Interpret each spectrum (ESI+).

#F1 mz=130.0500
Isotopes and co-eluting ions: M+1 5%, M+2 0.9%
Big peaks (> 30 %) | 84.0445 [C4H6NO+ loss of CH2O2]
Mid-size peaks (5–30 %) | 130.0502 [precursor]
What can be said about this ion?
Likely formula C5H7NO3 ([M+H]+, ion C5H8NO3+). It comes off at 217 s. CE 30.
Ranked candidates for C5H7NO3 [M+H]+: Pyroglutamic acid, O=C1CCC(C(=O)O)N1 (0.30); 2-methylidene-1,3-oxazolidine-4-carboxylic acid, C=C1NC(C(=O)O)CO1 (0.05); something else (0.65)

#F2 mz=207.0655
Big peaks (> 30 %) | 95.0856 119.0492 [C8H7O+ loss of C3H4O3] 123.0806 [C8H11O+ loss of C3O3] 147.0442 [C9H7O2+ loss of C2H4O2] 149.0962 161.1326 175.0391 [C10H7O3+ loss of CH4O] 189.1275 207.0655 [precursor]
Mid-size peaks (5–30 %) | 85.0285 [C4H5O2+] 85.0649 91.0543 [C7H7+] 107.0856 [C8H11+ loss of C3O4] 119.0857 [C9H11+ loss of C2O4] 121.1013 123.1169 147.1169 165.1275
What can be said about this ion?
Ion formula C11H11O4+; adduct and structure open. The spectrum may be mixed. It comes off at 217 s. CE 30.

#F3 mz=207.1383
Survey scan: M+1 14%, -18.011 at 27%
Big peaks (> 30 %) | 95.0857 [C7H11+] 119.0493 [C8H7O+ loss of C5H12O] 123.0806 [C8H11O+ loss of C5H8O] 147.0442 149.0963 [C10H13O+ loss of C3H6O] 161.1326 [C12H17+ loss of CH2O2] 175.0392 189.1276 [C13H17O+ loss of H2O] 207.1382 [precursor]
Mid-size peaks (5–30 %) | 85.0285 [C4H5O2+] 85.0650 [C5H9O+] 107.0856 [C8H11+] 119.0856 [C9H11+ loss of C4H8O2] 121.1014 [C9H13+ loss of C4H6O2] 123.1169 [C9H15+ loss of C4H4O2] 147.1170 [C11H15+ loss of C2H4O2] 165.1275 [C11H17O+ loss of C2H2O] 192.0418
Identity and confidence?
Ion formula C13H19O2+; adduct and structure open. May be an in-source fragment. It comes off at 217 s. CE 30.

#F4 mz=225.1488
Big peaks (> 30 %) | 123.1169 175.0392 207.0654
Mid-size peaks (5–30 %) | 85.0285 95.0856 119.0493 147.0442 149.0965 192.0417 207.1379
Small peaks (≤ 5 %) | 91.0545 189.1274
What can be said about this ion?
Likely formula C13H20O3 ([M+H]+, ion C13H21O3+). Much of the strong signal is not assigned to this ion. The spectrum may be mixed. It comes off at 217 s. CE 30.

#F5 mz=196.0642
Big peaks (> 30 %) | 196.0641 [precursor]
Mid-size peaks (5–30 %) | 100.0760 [C5H10NO+ methylene-morpholinium]
Small peaks (≤ 5 %) | 81.0702 [C6H9+] 84.0446 [C4H6NO+] 95.0857
Which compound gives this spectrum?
Likely MES, O=S(=O)(O)CCN1CCOCC1 (C6H13NO4S, [M+H]+). The spectrum may be mixed. It comes off at 218 s. CE 30.
Ranked candidates for C6H13NO4S [M+H]+: MES, O=S(=O)(O)CCN1CCOCC1 (0.75); something else (0.25)

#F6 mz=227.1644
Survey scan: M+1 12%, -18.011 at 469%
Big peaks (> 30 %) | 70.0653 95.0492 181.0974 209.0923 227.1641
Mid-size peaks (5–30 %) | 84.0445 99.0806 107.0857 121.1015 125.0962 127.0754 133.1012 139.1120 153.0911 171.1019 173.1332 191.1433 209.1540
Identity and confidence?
Precursor loses H2O to 209.1540, 2 H2O to 191.1433, 3 H2O to 173.1332, C4H8 to 171.1019. Fragments with one fitting formula: 171.1019 C9H15O3+, 153.0911 C9H13O2+, 139.1120 C9H15O+, 127.0754 C7H11O2+, 125.0962 C8H13O+, 121.1015 C9H13+, 107.0857 C8H11+, 99.0806 C6H11O+, 95.0492 C6H7O+. Formula: undetermined. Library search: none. It comes off at 218 s. CE 30.

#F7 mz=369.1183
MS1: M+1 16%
Big peaks (> 30 %) | 175.0391 [C10H7O3+] 207.0654 [C11H11O4+]
Mid-size peaks (5–30 %) | 69.0336 [C4H5O+] 127.0389 [C6H7O3+] 147.0443 [C9H7O2+] 189.1274 [C13H17O+] 207.1376 [C13H19O2+] 229.0499
Small peaks (≤ 5 %) | 85.0284 [C4H5O2+] 119.0493 [C8H7O+] 133.0649 [C9H9O+] 201.0545 [C12H9O3+]
What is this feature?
Tentatively Sinapoylhexoside, COc1cc(C=CC(=O)OC2OC(CO)C(O)C(O)C2O)cc(OC)c1O or a related isomer (C17H22O10, [M+H-H2O]+). Class: Cinnamic acids and derivatives. It comes off at 218 s. CE 30.
Ranked candidates for C17H22O10 [M+H-H2O]+: Sinapoylhexoside, COc1cc(C=CC(=O)OC2OC(CO)C(O)C(O)C2O)cc(OC)c1O (0.28); COc1cc(C=CC(=O)OC(C=O)C(O)C(O)C(O)CO)cc(OC)c1O (0.07); COc1cc(C=CC(=O)OC2C(O)OC(CO)C(O)C2O)cc(OC)c1O (in silico) (0.03); something else (0.62)

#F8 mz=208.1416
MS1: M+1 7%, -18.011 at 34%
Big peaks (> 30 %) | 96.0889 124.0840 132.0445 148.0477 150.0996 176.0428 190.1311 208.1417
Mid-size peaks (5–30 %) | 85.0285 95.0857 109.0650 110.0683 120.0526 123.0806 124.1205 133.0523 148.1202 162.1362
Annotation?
Ion formula C13H19O2+; adduct and structure open. The selected precursor is its M+1 isotope peak. It comes off at 219 s. CE 30.

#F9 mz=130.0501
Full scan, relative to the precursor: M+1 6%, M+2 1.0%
Big peaks (> 30 %) | 84.0445 [C4H6NO+ loss of CH2O2]
Mid-size peaks (5–30 %) | 130.0501 [precursor]
Best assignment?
Likely formula C5H7NO3 ([M+H]+, ion C5H8NO3+). It comes off at 220 s. CE 30.
Ranked candidates for C5H7NO3 [M+H]+: Pyroglutamic acid, O=C1CCC(C(=O)O)N1 (0.36); (3-methyl-4-oxoazetidin-2-yl) formate, CC1C(=O)NC1OC=O (0.05); something else (0.59)

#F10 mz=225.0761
Big peaks (> 30 %) | 85.0285 [C4H5O2+] 123.1170 175.0392 [C10H7O3+ loss of CH6O2] 207.0655 [C11H11O4+ loss of H2O]
Mid-size peaks (5–30 %) | 119.0494 [C8H7O+] 121.1014 147.0444 [C9H7O2+ loss of C2H6O3] 149.0961 189.1270 192.0421 [C10H8O4+•] 207.1382
Small peaks (≤ 5 %) | 95.0857 [C7H11+] 109.1015 [C8H13+]
Which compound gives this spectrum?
[M+H]+ of C11H12O5; best candidate, uncertain: Sinapic acid, COc1cc(C=CC(=O)O)cc(OC)c1O. Class: Cinnamic acids and derivatives. The spectrum may be mixed. It comes off at 220 s. CE 30.
Ranked candidates for C11H12O5 [M+H]+: Sinapic acid, COc1cc(C=CC(=O)O)cc(OC)c1O (0.65); something else (0.35)

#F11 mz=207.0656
Big peaks (> 30 %) | 95.0856 109.0649 [C7H9O+ loss of C4H2O3] 119.0493 [C8H7O+ loss of C3H4O3] 123.0806 [C8H11O+ loss of C3O3] 147.0443 [C9H7O2+ loss of C2H4O2] 149.0963 175.0392 [C10H7O3+ loss of CH4O] 189.1276 207.0655 [precursor]
Mid-size peaks (5–30 %) | 85.0285 [C4H5O2+] 107.0857 [C8H11+ loss of C3O4] 119.0856 [C9H11+ loss of C2O4] 121.1013 123.1169 147.1170 151.0756 [C9H11O2+ loss of C2O2] 161.1325 165.1275
Which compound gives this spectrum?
[M+H-H2O]+ of C11H12O5; best candidate, uncertain: Sinapic acid, COc1cc(C=CC(=O)O)cc(OC)c1O. The spectrum may be mixed. It comes off at 220 s. CE 30.
Ranked candidates for C11H12O5 [M+H-H2O]+: Sinapic acid, COc1cc(C=CC(=O)O)cc(OC)c1O (0.56); 3-(4-hydroxy-2,5-dimethoxyphenyl)prop-2-enoic acid, COc1cc(C=CC(=O)O)c(OC)cc1O (0.04); something else (0.40)

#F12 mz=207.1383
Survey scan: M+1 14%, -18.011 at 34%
Big peaks (> 30 %) | 95.0857 [C7H11+] 109.0649 [C7H9O+ loss of C6H10O] 119.0494 [C8H7O+ loss of C5H12O] 123.0806 [C8H11O+ loss of C5H8O] 147.0443 149.0963 [C10H13O+ loss of C3H6O] 175.0392 189.1275 [C13H17O+ loss of H2O] 207.1382 [precursor]
Mid-size peaks (5–30 %) | 85.0286 [C4H5O2+] 91.0544 [C7H7+] 119.0858 [C9H11+ loss of C4H8O2] 121.1015 [C9H13+ loss of C4H6O2] 123.1170 [C9H15+ loss of C4H4O2] 147.1169 [C11H15+ loss of C2H4O2] 151.0756 [C9H11O2+ loss of C4H8] 161.1324 [C12H17+ loss of CH2O2] 165.1277 [C11H17O+ loss of C2H2O]
Annotation?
Ion formula C13H19O2+; adduct and structure open. It comes off at 220 s. CE 30.
Ranked candidates for C13H18O2 [M+H]+: 3,5,5-trimethyl-4-[(E)-3-oxobut-1-enyl]cyclohex-2-en-1-one, CC(=O)C=CC1C(C)=CC(=O)CC1(C)C (0.08); 4-Oxo-b-ionone, CC(=O)C=CC1=C(C)C(=O)CCC1(C)C (0.03); something else (0.89)

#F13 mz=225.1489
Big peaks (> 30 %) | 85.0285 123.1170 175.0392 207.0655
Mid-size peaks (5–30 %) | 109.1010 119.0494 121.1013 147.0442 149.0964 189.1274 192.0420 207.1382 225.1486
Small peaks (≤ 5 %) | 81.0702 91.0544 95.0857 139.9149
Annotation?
Likely formula C13H20O3 ([M+H]+, ion C13H21O3+). Much of the strong signal is not assigned to this ion. The spectrum may be mixed. It comes off at 220 s. CE 30.

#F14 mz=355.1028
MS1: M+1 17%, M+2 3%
Big peaks (> 30 %) | 193.0498 [C10H9O4+]
Annotation?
Likely Scopolin, COc1cc2ccc(=O)oc2cc1OC1OC(CO)C(O)C(O)C1O or a close isomer (C16H18O9, [M+H]+). Class: Coumarins and derivatives. It comes off at 221 s. CE 30.
Ranked candidates for C16H18O9 [M+H]+: Scopolin, COc1cc2ccc(=O)oc2cc1OC1OC(CO)C(O)C(O)C1O (0.70); Magnolioside, COc1cc2oc(=O)ccc2cc1OC1OC(CO)C(O)C(O)C1O (0.04); something else (0.26)

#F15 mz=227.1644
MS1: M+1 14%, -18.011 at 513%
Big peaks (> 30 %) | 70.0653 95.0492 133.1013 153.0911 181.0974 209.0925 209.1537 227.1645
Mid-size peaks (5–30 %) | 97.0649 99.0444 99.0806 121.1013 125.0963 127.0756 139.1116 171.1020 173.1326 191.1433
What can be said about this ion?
Precursor loses H2O to 209.1537, 2 H2O to 191.1433, 3 H2O to 173.1326, C4H8 to 171.1020. Fragments with one fitting formula: 171.1020 C9H15O3+, 153.0911 C9H13O2+, 139.1116 C9H15O+, 127.0756 C7H11O2+, 125.0963 C8H13O+, 121.1013 C9H13+, 99.0806 C6H11O+, 99.0444 C5H7O2+, 97.0649 C6H9O+, 95.0492 C6H7O+. Formula: undetermined. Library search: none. It comes off at 221 s. CE 30.

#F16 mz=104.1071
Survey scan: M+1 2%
Big peaks (> 30 %) | 104.1072 [precursor]
Mid-size peaks (5–30 %) | 60.0811 [C3H10N+ protonated trimethylamine] 62.9293
Small peaks (≤ 5 %) | 58.0655 [C3H8N+ dimethyliminium]
Best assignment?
Likely Choline, C[N+](C)(C)CCO (C5H14NO, [M]+). Class: Organonitrogen compounds. It comes off at 221 s. CE 30.
Ranked candidates for C5H14NO [M]+: Choline, C[N+](C)(C)CCO (0.81); something else (0.19)

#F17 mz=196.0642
Big peaks (> 30 %) | 196.0642 [precursor]
Mid-size peaks (5–30 %) | 100.0758 [C5H10NO+ methylene-morpholinium]
Small peaks (≤ 5 %) | 81.0700 [C6H9+] 84.0445 [C4H6NO+] 95.0855 114.0918 [C6H12NO+ from *CCN1CCOCC1]
What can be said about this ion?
Likely MES, O=S(=O)(O)CCN1CCOCC1 (C6H13NO4S, [M+H]+). The spectrum may be mixed. It comes off at 221 s. CE 30.
Ranked candidates for C6H13NO4S [M+H]+: MES, O=S(=O)(O)CCN1CCOCC1 (0.74); something else (0.26)

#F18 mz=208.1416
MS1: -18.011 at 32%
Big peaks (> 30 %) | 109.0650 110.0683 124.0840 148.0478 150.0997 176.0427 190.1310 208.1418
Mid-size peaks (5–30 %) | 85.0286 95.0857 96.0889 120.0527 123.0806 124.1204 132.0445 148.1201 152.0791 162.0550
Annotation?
Ion formula C13H19O2+; adduct and structure open. The selected precursor is its M+1 isotope peak. It comes off at 223 s. CE 30.

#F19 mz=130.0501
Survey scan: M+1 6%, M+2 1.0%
Big peaks (> 30 %) | 84.0445 [C4H6NO+ loss of CH2O2]
Mid-size peaks (5–30 %) | 130.0503 [precursor]
What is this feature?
Ion formula C5H8NO3+; adduct and structure open. This scan alone may not settle the call. It comes off at 223 s. CE 30.
Ranked candidates for C5H7NO3 [M+H]+: Pyroglutamic acid, O=C1CCC(C(=O)O)N1 (0.27); 2-methylidene-1,3-oxazolidine-4-carboxylic acid, C=C1NC(C(=O)O)CO1 (0.04); something else (0.69)

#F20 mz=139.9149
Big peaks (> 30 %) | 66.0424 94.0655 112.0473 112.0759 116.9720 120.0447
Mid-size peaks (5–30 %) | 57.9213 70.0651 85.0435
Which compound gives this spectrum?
Formula: undetermined. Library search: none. It comes off at 224 s. CE 30.

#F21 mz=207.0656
Big peaks (> 30 %) | 109.0649 [C7H9O+ loss of C4H2O3] 123.0806 [C8H11O+ loss of C3O3] 147.0442 [C9H7O2+ loss of C2H4O2] 149.0963 175.0392 [C10H7O3+ loss of CH4O] 189.1277 207.0654 [precursor]
Mid-size peaks (5–30 %) | 85.0285 [C4H5O2+] 91.0544 [C7H7+] 95.0856 107.0856 [C8H11+ loss of C3O4] 119.0493 [C8H7O+ loss of C3H4O3] 121.1014 123.1169 147.1169 151.0755 [C9H11O2+ loss of C2O2] 161.1327 165.1277
What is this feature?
Likely Sinapic acid, COc1cc(C=CC(=O)O)cc(OC)c1O or a close isomer (C11H12O5, [M+H-H2O]+). The spectrum may be mixed. It comes off at 224 s. CE 30.
Ranked candidates for C11H12O5 [M+H-H2O]+: Sinapic acid, COc1cc(C=CC(=O)O)cc(OC)c1O (0.49); 3-hydroxy-1-(4-hydroxy-3,5-dimethoxyphenyl)prop-2-en-1-one, COc1cc(C(=O)C=CO)cc(OC)c1O (0.03); something else (0.48)

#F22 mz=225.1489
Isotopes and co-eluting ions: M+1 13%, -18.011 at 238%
Big peaks (> 30 %) | 85.0285 [C4H5O2+] 123.1170 [C9H15+] 175.0392 207.0655 207.1381 [C13H19O2+ loss of H2O]
Mid-size peaks (5–30 %) | 81.0700 [C6H9+] 109.1014 [C8H13+] 119.0493 [C8H7O+] 121.1013 [C9H13+] 139.9149 147.0442 147.1170 [C11H15+ loss of C2H6O3] 149.0963 [C10H13O+ loss of C3H8O2] 151.0756 [C9H11O2+ loss of C4H10O] 161.1330 [C12H17+ loss of CH2O2 + H2O] 189.1277 [C13H17O+ loss of 2 H2O] 192.0419 225.1487 [precursor]
What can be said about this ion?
Likely formula C13H20O3 ([M+H]+, ion C13H21O3+). It comes off at 224 s. CE 30.

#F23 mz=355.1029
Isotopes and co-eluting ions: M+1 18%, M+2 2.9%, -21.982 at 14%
Big peaks (> 30 %) | 193.0498 [C10H9O4+]
Annotation?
Likely Scopolin, COc1cc2ccc(=O)oc2cc1OC1OC(CO)C(O)C(O)C1O or a close isomer (C16H18O9, [M+H]+). Class: Coumarins and derivatives. It comes off at 224 s. CE 30.
Ranked candidates for C16H18O9 [M+H]+: Scopolin, COc1cc2ccc(=O)oc2cc1OC1OC(CO)C(O)C(O)C1O (0.70); Magnolioside, COc1cc2oc(=O)ccc2cc1OC1OC(CO)C(O)C(O)C1O (0.04); something else (0.26)

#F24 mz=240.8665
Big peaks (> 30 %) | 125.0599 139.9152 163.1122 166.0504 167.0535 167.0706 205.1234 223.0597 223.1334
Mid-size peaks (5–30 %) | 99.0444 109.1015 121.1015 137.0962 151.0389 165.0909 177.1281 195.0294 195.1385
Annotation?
Formula: undetermined. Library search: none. It comes off at 225 s. CE 30.

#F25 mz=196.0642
Big peaks (> 30 %) | 196.0640 [precursor]
Mid-size peaks (5–30 %) | 100.0758 [C5H10NO+ methylene-morpholinium]
Small peaks (≤ 5 %) | 81.0699 [C6H9+] 84.0444 [C4H6NO+] 95.0858 114.0917 [C6H12NO+ from *CCN1CCOCC1] 132.0478 [C5H10NOS+ loss of CH2O2 + H2O]
What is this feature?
Likely MES, O=S(=O)(O)CCN1CCOCC1 (C6H13NO4S, [M+H]+). The spectrum may be mixed. It comes off at 225 s. CE 30.
Ranked candidates for C6H13NO4S [M+H]+: MES, O=S(=O)(O)CCN1CCOCC1 (0.73); something else (0.27)

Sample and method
Organism: Arabidopsis thaliana
Instrument: Thermo Q Exactive HF hybrid Orbitrap
Sample: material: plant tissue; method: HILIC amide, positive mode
Study: Arabidopsis Nit1 knockout metabolomics
